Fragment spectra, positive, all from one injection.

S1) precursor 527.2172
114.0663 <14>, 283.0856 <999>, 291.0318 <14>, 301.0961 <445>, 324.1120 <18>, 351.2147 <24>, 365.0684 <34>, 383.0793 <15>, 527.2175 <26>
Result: Formula candidates: C23H35N4O8S+ (score 0.09, explains 94%). Collision energy 30.

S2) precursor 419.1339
71.0853 <16> C5H11+, 85.1009 <10> C6H13+, 149.0231 <12> C8H5O3+, 243.1014 <174> C15H15O3+, 419.1336 <999> precursor
Result: Ion C21H23O9+, likely [M+H]+ of C21H22O9; structure open. Collision energy 10.
Possible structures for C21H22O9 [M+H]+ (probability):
COc1cc(O)cc(C=Cc2ccc(OC3OC(C(=O)O)C(O)C(O)C3O)cc2)c1: 0.18
COc1ccc(C=Cc2cc(O)cc(OC3OC(C(=O)O)C(O)C(O)C3O)c2)cc1 (in silico): 0.03
something else: 0.79

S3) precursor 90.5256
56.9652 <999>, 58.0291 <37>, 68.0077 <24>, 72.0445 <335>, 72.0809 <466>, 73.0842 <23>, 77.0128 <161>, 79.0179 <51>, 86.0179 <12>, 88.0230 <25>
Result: No annotation. Collision energy 25.

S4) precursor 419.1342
57.0700 <11>, 71.0857 <31>, 85.1014 <24>, 149.0236 <36> C8H5O3+, 243.1017 <805> C15H15O3+, 305.1861 <14>, 419.1339 <999> precursor
Result: The ion is C21H23O9+. A better scan would help confirm this. Collision energy 15.

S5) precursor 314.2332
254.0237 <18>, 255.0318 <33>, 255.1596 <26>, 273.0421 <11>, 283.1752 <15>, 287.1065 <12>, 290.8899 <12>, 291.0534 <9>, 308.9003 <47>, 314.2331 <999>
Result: The ion is C17H32NO4+. A better scan would help confirm this. Collision energy 10.

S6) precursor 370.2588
60.0806 <30> C3H10N+, 85.0647 <16> C5H9O+, 133.1010 <16> C10H13+, 163.1480 <84> C12H19+, 173.1323 <18> C13H17+, 181.1586 <16> C12H21O+, 191.1429 <25> C13H19O+, 209.1536 <55> C13H21O2+, 291.0539 <39>, 309.0643 <21>, 315.0540 <32>, 333.0646 <32>, 343.0489 <73>, 370.2588 <999> precursor
Result: Ion formula probably C20H36NO5+. Collision energy 20.

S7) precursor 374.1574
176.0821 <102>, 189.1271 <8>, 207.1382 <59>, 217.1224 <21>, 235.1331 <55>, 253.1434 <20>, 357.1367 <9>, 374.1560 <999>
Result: Unassigned. Collision energy 20.

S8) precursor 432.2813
65.0837 <53>, 87.0442 <71> C4H7O2+, 89.0600 <999> C4H9O2+, 114.0662 <85>, 131.0596 <56>, 133.0862 <356> C6H13O3+, 178.2270 <213>, 237.2431 <62>, 400.7258 <62>, 410.7969 <51>
Result: Ion formula probably C18H42NO10+. This spectrum alone may not be enough to confirm it. Collision energy 40.
Possible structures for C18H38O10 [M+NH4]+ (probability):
Nonaethylene glycol, OCCOCCOCCOCCOCCOCCOCCOCCOCCO: 0.41
something else: 0.59

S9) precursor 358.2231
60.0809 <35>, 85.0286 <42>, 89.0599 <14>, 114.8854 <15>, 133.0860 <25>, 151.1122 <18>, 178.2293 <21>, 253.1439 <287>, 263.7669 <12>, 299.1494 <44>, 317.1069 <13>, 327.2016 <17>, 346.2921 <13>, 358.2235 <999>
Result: Formula candidates: C18H32NO6+ (score 0.55, explains 58%). If C18H32NO6+: fragments: 299.1494 C15H23O6+, 253.1439 C14H21O4+, 151.1122 C10H15O+, 133.0860 C6H13O3+, 89.0599 C4H9O2+, 85.0286 C4H5O2+. Neutral losses: C3H9N to 299.1494. Collision energy 20.

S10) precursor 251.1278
135.0803 <125> C9H11O+, 205.0151 <75>, 205.1223 <473> C13H17O2+ (loss of CH2O2), 207.1016 <52> C12H15O3+ (loss of C2H4O), 209.9914 <47>, 210.9026 <47>, 215.1063 <45> C14H15O2+ (loss of 2 H2O), 227.9265 <116>, 228.0165 <53>, 228.9131 <112>, 228.9237 <72>, 233.1175 <164> C14H17O3+ (loss of H2O), 233.1536 <117>, 251.1274 <999> precursor
Result: Ion C14H19O4+, likely [M+H]+ of C14H18O4; structure open. Collision energy 10.
Possible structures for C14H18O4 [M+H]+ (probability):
Trolox, Cc1c(C)c2c(c(C)c1O)CCC(C)(C(=O)O)O2: 0.24
Cc1c(C)c2c(c(C)c1O)C(C(=O)O)C(C)(C)O2: 0.04
Penicillone A, CC1C2CCC(=O)C3C(=O)C1(C)C(=O)C(C)(O)C32: 0.04
something else: 0.68

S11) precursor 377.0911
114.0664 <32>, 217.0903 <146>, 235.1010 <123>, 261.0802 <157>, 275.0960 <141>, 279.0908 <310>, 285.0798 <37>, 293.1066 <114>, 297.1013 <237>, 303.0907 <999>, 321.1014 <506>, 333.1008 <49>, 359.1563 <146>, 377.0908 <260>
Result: Reads as metal adduct ion. Collision energy 20.

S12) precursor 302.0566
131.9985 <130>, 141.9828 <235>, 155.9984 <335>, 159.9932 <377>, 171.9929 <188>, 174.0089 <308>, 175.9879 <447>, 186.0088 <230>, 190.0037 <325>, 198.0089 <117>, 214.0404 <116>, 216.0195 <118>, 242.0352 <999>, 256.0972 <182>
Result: Formula candidates: C10H18Cl2NO5+ (score 0.10, explains 88%). Neutral losses: C2H4O2 to 242.0352, C6H10O4 to 155.9984. Collision energy 40.

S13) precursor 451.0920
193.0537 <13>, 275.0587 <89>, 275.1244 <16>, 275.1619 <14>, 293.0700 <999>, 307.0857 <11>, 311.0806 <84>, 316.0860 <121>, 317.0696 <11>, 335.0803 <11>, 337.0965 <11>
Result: Formula candidates: C18H19N4O8S+ (score 0.46, explains 91%). Collision energy 30.

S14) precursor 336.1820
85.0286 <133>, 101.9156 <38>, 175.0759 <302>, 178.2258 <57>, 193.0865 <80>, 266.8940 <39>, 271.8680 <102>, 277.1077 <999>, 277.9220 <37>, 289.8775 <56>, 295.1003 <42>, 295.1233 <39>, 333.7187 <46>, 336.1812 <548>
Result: Neutral losses: C3H9N to 277.1077. Fragments with one fitting formula: 85.0286 C4H5O2+. Collision energy 20.

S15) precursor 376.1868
87.0552 <80> C3H7N2O+, 100.0759 <66> C5H10NO+, 115.0503 <290> C4H7N2O2+, 120.0807 <101> C8H10N+, 131.1658 <64>, 138.0914 <89> C8H12NO+, 155.1180 <999> C8H15N2O+, 167.0858 <65> C13H11+, 172.1582 <66>, 183.1127 <181> C9H15N2O2+, 188.0361 <64>, 219.0209 <60>, 309.0198 <64>, 350.7415 <79>
Result: Ion C19H26N3O5+, likely [M+H]+ of C19H25N3O5; structure open. Collision energy 40.

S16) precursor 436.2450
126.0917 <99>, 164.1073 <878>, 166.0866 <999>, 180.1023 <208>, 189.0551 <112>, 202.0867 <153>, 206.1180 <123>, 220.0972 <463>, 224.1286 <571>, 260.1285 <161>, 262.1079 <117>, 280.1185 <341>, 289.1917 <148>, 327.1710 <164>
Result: Formula candidates: C22H34N3O6+ (score 0.63, explains 97%). Top candidate: [M+H]+ of C22H33N3O6. If C22H34N3O6+: peaks explained: 327.1710 C19H23N2O3+, 289.1917 C17H25N2O2+, 280.1185 C14H18NO5+, 262.1079 C14H16NO4+, 260.1285 C15H18NO3+, 224.1286 C12H18NO3+, 220.0972 C12H14NO3+, 206.1180 C12H16NO2+, 202.0867 C12H12NO2+, 189.0551 C11H9O3+, 180.1023 C10H14NO2+, 166.0866 C9H12NO2+, 164.1073 C10H14NO+, 126.0917 C7H12NO+. Collision energy 40.

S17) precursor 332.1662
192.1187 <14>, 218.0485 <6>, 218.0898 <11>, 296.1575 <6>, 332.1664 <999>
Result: Ion C19H23FNO3+, likely [M+H]+ of C19H22FNO3; structure open. Collision energy 15.

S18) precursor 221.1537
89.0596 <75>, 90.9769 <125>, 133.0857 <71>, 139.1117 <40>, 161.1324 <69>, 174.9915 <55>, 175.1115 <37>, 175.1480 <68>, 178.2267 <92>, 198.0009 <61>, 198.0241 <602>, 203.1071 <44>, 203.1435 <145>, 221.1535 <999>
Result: The ion is C14H21O2+. Collision energy 10.

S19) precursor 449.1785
227.1281 <6> C12H19O4+, 273.1116 <10> C16H17O4+, 273.1600 <7>, 449.1786 <999> precursor
Result: Ion formula probably C21H30NaO9+. Collision energy 20.

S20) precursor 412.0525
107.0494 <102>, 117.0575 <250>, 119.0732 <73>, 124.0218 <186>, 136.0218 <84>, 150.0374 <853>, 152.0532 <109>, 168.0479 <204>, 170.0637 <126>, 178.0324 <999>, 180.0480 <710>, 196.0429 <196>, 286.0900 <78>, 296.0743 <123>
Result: Formula candidates: C17H18NO7S2+ (score 0.26, explains 96%). Fragments with one fitting formula: 107.0494 C7H7O+. Collision energy 40.

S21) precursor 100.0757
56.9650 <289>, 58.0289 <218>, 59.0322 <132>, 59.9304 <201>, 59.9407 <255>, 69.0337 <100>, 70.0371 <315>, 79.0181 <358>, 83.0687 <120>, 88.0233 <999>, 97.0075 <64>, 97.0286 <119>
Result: Neutral losses: CH5N to 69.0337, C3H6 to 58.0289. Fragments with one fitting formula: 69.0337 C4H5O+, 58.0289 C2H4NO+. Collision energy 15.

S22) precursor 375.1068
85.0282 <17>, 141.0179 <35>, 171.0800 <999> C12H11O+, 172.0836 <54>, 211.0749 <38>, 213.0906 <26>, 239.0697 <10>, 265.0859 <10>, 293.0803 <23>, 311.0910 <16>, 375.1064 <21> precursor
Result: Ion formula probably C19H19O8+. Collision energy 20.

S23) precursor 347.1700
81.0695 <82> C6H9+, 93.0697 <261> C7H9+, 95.0853 <160> C7H11+, 107.0853 <508> C8H11+, 135.1166 <999> C10H15+, 141.0180 <477> C6H5O4+, 153.1271 <511> C10H17O+, 233.0846 <99>, 235.1004 <412>, 239.0587 <112>, 261.0796 <132>, 274.1706 <210>, 279.0903 <455>, 297.1010 <156>
Result: Ion C16H27O8+, likely [M+H]+ of C16H26O8; structure open. Collision energy 30.

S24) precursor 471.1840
107.9540 <57>, 127.8607 <57>, 156.9075 <59>, 277.1115 <90>, 277.1411 <999> C14H22NaO4+, 295.1219 <98>, 295.1518 <266> C14H24NaO5+, 313.1316 <68>, 335.4087 <60>, 350.4091 <59>, 371.3138 <66>, 410.9701 <54>, 429.1169 <56>, 430.0517 <58>
Result: Ion formula probably C20H32NaO11+. Collision energy 40.

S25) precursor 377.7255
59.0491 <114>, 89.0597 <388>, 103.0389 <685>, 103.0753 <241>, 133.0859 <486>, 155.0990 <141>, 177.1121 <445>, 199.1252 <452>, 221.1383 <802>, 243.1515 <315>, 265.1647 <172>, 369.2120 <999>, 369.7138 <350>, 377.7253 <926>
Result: Fragments with one fitting formula: 133.0859 C6H13O3+, 103.0753 C5H11O2+, 103.0389 C4H7O3+, 89.0597 C4H9O2+, 59.0491 C3H7O+. Collision energy 10.

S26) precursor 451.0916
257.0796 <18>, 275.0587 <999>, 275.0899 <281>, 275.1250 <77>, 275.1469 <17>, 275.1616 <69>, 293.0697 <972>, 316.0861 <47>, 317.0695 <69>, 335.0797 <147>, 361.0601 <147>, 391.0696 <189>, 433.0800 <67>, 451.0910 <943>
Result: Formula candidates: C21H24ClN2O3S2+ (score 0.48, explains 93%). Neutral losses: C2H4O2 to 391.0696, C6H8O6 to 275.0587. Collision energy 10.

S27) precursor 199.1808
74.0967 <619> C4H12N+, 100.0760 <264> C5H10NO+ (loss of C6H13N), 114.9718 <34>, 116.9622 <233>, 117.1025 <23>, 133.9887 <23>, 134.9728 <154>, 157.9882 <52>, 158.0032 <52>, 158.9618 <33>, 175.9994 <29>, 181.0725 <21>, 181.0975 <33>, 199.1808 <999> precursor
Result: Ion C11H23N2O+, likely [M+H]+ of C11H22N2O; structure open. Class: Organic carbonic acids and derivatives. Collision energy 15.
Possible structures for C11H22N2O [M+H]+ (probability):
3-cyclohexyl-1,1-diethylurea, CCN(CC)C(=O)NC1CCCCC1: 0.38
something else: 0.62

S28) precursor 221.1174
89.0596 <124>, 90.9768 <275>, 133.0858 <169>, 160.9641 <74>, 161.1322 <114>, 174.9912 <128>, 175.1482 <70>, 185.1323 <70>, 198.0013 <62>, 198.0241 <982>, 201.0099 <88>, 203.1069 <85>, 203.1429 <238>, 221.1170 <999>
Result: Ion formula probably C13H17O3+. Collision energy 10.

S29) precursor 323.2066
57.0337 <80> C3H5O+, 59.0493 <745> C3H7O+, 85.9446 <46>, 89.9741 <55>, 103.0754 <122> C5H11O2+, 119.8792 <63>, 131.0704 <999> C6H11O3+, 168.1020 <265>, 261.7341 <50>, 269.1533 <125>, 277.0960 <356>, 278.0634 <71>, 287.1628 <72>, 295.3196 <75>
Result: Ion C15H31O7+, likely [M+H]+ of C15H30O7; structure open. Another ion of the same compound would help confirm this. Collision energy 20.

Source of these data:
Species named by the depositors: Homo sapiens
Study: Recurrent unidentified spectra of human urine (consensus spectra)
